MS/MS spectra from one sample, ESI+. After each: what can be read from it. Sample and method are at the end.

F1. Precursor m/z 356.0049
++++ [above 60% of base peak]	260.0815 [C16H10N3O+ loss of HBrO]
++ [5-25%]	205.0751 [C14H9N2+ loss of C2H2BrNO2], 217.0760 [C15H9N2+ loss of CH2BrNO2], 232.0850 [C15H10N3+ loss of CHBrO2], 259.0735, 261.0850, 337.9910 [C16H9BrN3O+ loss of H2O], 339.9887, 340.9973
+ [below 5%]	206.0771, 209.9538, 218.0759, 230.0694, 231.0777, 247.0837, 277.0868, 311.0060, 313.0049, 338.9966
Assignment: C16H11BrN3O2+; most likely C16H10BrN3O2 as [M+H]+. No structure assigned. Class: Indoles and derivatives. Retention time: 5.3 min.
Structure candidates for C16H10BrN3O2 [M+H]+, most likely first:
6-bromoindirubin-3'-oxime, ON=C1C(=C2C(O)=Nc3cc(Br)ccc32)Nc2ccccc21 0.18
not listed 0.82

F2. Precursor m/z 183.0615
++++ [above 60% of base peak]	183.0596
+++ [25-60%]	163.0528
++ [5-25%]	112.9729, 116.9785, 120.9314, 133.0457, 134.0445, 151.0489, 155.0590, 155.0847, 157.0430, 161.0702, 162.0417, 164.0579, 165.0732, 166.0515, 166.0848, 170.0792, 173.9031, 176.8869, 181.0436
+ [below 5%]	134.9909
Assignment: Ion formula probably C13H8F+. Possibly formed in the source. Retention time: 4.9 min.

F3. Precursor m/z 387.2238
++++ [above 60% of base peak]	185.0744 [C13H10F+ from *C(c1ccccc1)c1ccc(F)cc1]
+++ [25-60%]	165.0702 [C13H9+], 186.0798
++ [5-25%]	54.9890, 56.9620, 68.0053, 118.0596, 131.0789, 133.9731, 142.0437, 144.0767, 152.0609, 159.0609 [C11H8F+], 170.0532, 183.0597 [C13H8F+], 185.1422 [C10H18FN2+], 187.0782, 191.0050, 197.0766 [C14H10F+ loss of C12H18N2], 213.0892, 240.1694, 266.1994, 269.9600, 283.0417, 295.1904, 328.1951, 347.1939 [C23H24FN2+ loss of C3H4], 385.2153
Assignment: [M+H]+ of C26H27FN2, probably Fc1ccc(C(c2ccccc2)N2CCN(CC=Cc3ccccc3)CC2)cc1. Class: Benzene and substituted derivatives. Retention time: 4.8 min.
Structure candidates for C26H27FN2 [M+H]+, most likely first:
Fc1ccc(C(c2ccccc2)N2CCN(CC=Cc3ccccc3)CC2)cc1 0.72
not listed 0.28

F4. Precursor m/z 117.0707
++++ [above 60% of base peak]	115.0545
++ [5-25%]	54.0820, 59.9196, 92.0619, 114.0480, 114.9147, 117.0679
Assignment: Ion formula probably C9H9+. Retention time: 4.9 min.

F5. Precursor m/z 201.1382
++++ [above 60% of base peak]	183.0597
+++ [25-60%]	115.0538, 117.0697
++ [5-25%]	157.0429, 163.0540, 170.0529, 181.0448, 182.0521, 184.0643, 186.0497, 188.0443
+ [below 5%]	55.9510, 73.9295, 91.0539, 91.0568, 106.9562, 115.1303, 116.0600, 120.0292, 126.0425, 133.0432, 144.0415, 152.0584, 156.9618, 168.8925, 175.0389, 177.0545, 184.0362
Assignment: Ion formula probably C13H17N2+. Much of the strong signal is not assigned to this ion. Retention time: 4.8 min.

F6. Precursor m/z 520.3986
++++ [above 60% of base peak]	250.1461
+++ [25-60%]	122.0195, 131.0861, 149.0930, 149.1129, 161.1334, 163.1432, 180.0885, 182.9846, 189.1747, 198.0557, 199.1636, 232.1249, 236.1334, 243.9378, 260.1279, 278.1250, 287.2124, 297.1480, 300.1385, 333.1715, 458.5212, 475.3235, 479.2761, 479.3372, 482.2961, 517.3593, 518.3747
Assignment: Ion formula probably C31H54NO5+. Much of the strong signal is not assigned to this ion. Retention time: 8.5 min.

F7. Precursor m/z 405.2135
++++ [above 60% of base peak]	203.0652 [C13H9F2+ from *C(c1ccc(F)cc1)c1ccc(F)cc1]
+++ [25-60%]	183.0606 [C13H8F+]
++ [5-25%]	123.1122, 139.8836, 144.9114, 145.0936, 170.0868, 185.0634, 188.0455, 189.9965, 201.0413, 201.1344, 202.0612, 203.0272, 204.0667, 211.0947, 216.9940, 230.1585, 250.9756, 285.1749 [C18H22FN2+ loss of C8H5F], 299.1631 [C20H21F2+ loss of C6H6N2], 324.2188, 325.2302, 341.2335, 343.1812 [C25H24F+ loss of CH3FN2], 348.2139 [C24H27FN+ loss of C2FN], 359.2445, 361.2246
Assignment: [M+H]+ of C26H26F2N2, probably flunarizine, Fc1ccc(C(c2ccc(F)cc2)N2CCN(CC=Cc3ccccc3)CC2)cc1. Class: Benzene and substituted derivatives. Retention time: 4.5 min.
Structure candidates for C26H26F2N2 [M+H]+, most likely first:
flunarizine, Fc1ccc(C(c2ccc(F)cc2)N2CCN(CC=Cc3ccccc3)CC2)cc1 0.79
not listed 0.21

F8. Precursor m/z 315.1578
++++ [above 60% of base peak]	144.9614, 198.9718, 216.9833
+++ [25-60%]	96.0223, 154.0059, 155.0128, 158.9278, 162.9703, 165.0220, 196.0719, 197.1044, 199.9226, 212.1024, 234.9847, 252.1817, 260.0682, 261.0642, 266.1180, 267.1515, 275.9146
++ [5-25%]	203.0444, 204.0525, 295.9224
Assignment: Ion formula probably C17H24NaO4+. This ion alone may not settle the call. Much of the strong signal is not assigned to this ion. Retention time: 6.0 min.

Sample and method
MS platform: maXis
Sample: extract: methanol; dose: 10 µM; run type: standard
Title: NIH Pharmacologically Active Library
